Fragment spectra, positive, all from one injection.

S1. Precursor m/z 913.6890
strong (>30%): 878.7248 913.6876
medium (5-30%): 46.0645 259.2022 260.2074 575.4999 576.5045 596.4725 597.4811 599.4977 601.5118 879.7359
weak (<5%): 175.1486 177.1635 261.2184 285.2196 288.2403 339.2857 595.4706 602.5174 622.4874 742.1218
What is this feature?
Small ions: 46.0645 C2H8N+.

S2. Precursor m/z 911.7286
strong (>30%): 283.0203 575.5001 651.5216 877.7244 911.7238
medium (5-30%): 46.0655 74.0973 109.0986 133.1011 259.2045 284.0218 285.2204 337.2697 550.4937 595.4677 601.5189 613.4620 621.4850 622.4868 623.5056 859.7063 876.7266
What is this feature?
Small ions: 133.1011 C10H13+, 74.0973 C4H12N+, 46.0655 C2H8N+.

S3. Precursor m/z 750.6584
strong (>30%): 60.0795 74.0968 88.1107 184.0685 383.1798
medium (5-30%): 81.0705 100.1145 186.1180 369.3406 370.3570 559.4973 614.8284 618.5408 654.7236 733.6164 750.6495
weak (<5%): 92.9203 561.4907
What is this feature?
Small ions: 81.0705 C6H9+, 74.0968 C4H12N+.

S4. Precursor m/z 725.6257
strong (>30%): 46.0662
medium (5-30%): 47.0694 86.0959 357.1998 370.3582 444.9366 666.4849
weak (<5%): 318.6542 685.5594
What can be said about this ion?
Small ions: 86.0959 C5H12N+, 46.0662 C2H8N+.

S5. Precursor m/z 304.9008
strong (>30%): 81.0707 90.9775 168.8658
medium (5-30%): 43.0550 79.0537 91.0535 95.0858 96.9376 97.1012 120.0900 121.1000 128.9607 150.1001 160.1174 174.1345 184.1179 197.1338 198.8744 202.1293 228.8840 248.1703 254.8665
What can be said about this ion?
Small ions: 97.1012 C7H13+, 95.0858 C7H11+, 81.0707 C6H9+, 79.0537 C6H7+, 43.0550 C3H7+.

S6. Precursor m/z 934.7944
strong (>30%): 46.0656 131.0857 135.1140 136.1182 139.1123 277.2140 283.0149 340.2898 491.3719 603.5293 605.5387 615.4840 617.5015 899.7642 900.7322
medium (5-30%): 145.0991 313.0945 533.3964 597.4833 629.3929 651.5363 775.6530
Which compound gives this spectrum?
Small ions: 139.1123 C9H15O+, 131.0857 C10H11+, 46.0656 C2H8N+.

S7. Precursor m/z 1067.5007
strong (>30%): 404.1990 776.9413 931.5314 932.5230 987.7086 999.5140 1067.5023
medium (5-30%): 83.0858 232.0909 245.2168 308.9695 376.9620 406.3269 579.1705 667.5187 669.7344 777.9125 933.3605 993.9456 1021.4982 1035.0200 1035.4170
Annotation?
Losses from the precursor: CH2O2 to 1021.4982. Small ions: 83.0858 C6H11+.

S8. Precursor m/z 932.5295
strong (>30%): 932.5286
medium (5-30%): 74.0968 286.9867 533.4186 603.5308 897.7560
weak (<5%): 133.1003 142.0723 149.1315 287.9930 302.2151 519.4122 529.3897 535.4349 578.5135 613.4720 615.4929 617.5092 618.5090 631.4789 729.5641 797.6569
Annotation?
Small ions: 74.0968 C4H12N+.

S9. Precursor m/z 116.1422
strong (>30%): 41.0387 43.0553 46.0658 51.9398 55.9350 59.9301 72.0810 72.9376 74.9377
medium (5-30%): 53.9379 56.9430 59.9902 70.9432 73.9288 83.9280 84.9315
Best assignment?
Small ions: 72.0810 C4H10N+, 46.0658 C2H8N+.

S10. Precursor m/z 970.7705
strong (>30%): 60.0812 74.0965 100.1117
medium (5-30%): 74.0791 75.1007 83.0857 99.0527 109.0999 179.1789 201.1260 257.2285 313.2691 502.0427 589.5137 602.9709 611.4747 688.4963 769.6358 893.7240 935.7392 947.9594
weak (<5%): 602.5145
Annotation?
Small ions: 100.1117 C6H14N+, 83.0857 C6H11+, 74.0965 C4H12N+, 60.0812 C3H10N+.

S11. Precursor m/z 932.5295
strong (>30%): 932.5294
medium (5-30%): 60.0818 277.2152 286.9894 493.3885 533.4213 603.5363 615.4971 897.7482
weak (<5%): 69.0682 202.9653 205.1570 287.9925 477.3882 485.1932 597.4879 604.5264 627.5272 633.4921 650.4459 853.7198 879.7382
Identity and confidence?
Small ions: 60.0818 C3H10N+.

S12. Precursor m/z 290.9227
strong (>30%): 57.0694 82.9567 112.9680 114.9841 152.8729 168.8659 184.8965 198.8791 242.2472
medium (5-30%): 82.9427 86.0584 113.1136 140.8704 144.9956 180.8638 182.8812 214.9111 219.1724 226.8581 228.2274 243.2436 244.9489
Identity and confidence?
Small ions: 57.0694 C4H9+.

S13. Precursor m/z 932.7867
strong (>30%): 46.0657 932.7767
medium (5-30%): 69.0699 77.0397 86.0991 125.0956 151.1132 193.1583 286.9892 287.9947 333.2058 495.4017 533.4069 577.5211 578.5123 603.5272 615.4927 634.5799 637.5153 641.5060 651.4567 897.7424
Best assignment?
Small ions: 77.0397 C6H5+, 69.0699 C5H9+, 46.0657 C2H8N+.

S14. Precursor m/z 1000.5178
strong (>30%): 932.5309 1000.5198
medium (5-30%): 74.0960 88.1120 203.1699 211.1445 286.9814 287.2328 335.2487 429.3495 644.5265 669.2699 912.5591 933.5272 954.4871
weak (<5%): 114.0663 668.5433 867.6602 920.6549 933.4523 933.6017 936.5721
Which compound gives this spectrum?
Small ions: 88.1120 C5H14N+, 74.0960 C4H12N+.

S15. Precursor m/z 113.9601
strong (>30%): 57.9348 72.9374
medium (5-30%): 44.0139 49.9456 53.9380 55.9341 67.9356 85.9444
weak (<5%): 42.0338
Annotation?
Likely inorganic or metal-containing ion.

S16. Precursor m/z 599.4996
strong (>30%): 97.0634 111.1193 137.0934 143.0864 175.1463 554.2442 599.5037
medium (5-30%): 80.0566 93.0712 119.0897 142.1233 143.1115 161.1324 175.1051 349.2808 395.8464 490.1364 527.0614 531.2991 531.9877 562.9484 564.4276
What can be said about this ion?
Small ions: 161.1324 C12H17+, 143.0864 C11H11+, 142.1233 C8H16NO+.

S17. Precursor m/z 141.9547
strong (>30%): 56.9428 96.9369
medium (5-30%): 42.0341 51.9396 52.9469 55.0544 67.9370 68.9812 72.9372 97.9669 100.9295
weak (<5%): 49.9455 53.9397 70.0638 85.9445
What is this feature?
Likely inorganic or metal-containing ion.

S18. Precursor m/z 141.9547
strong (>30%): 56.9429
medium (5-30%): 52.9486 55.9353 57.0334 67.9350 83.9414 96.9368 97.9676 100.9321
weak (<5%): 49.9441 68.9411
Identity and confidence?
Likely inorganic or metal-containing ion.

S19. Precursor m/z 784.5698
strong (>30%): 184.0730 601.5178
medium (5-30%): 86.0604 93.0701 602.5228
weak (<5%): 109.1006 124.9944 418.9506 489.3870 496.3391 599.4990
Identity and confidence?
Small ions: 93.0701 C7H9+, 86.0604 C4H8NO+.

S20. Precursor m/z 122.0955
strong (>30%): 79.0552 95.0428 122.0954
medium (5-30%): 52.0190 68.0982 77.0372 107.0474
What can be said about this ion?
Tentative composition C8H12N+. This spectrum alone may not be enough to confirm it.

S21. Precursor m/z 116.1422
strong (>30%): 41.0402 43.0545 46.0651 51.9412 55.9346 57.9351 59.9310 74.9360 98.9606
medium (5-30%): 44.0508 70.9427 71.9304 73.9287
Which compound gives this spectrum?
Small ions: 46.0651 C2H8N+, 43.0545 C3H7+.

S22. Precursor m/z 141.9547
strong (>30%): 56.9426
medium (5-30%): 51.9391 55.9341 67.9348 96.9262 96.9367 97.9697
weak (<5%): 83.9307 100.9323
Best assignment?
Likely inorganic or metal-containing ion.

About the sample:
Organism: Homo sapiens
MS platform: 6545 Q-TOF LC/MS
Study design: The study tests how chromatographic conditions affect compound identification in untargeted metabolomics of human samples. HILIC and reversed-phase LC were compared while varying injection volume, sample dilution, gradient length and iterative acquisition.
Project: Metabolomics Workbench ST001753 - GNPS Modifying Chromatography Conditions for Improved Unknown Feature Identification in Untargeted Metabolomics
